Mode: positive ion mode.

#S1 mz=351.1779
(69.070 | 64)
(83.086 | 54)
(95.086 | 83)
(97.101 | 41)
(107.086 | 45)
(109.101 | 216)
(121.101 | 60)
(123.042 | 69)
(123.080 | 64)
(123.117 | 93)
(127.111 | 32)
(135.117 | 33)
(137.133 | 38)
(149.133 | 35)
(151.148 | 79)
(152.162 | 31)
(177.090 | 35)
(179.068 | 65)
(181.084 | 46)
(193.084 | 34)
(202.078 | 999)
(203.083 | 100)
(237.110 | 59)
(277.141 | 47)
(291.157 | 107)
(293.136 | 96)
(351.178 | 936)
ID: Best ion formula, uncertain: C17H28NaO6+. tR 10.8 min.

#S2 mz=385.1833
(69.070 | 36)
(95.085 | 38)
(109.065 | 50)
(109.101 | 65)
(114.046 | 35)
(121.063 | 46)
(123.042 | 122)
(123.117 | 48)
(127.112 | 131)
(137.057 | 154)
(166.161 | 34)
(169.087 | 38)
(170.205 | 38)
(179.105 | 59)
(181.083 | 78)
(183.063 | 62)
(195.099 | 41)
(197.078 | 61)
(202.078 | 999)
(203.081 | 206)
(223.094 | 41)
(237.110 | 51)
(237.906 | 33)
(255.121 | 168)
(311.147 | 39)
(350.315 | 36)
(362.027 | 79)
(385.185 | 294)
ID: Best ion formula, uncertain: C17H30NaO8+. tR 10.9 min.

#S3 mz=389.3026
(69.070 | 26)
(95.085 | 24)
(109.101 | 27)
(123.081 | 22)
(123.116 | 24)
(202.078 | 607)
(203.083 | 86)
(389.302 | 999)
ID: Formula candidates: C23H42NaO3+ 0.22. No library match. tR 10.9 min.

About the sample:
Acquired on: Orbitrap Exploris 480
Study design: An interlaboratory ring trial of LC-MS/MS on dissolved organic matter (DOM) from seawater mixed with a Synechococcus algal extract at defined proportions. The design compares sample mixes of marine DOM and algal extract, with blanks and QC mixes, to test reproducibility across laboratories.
Run type: blank
Method: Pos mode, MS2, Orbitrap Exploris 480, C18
Project: DOM Interlab Ring Trial LCMS - Lab 26
Repository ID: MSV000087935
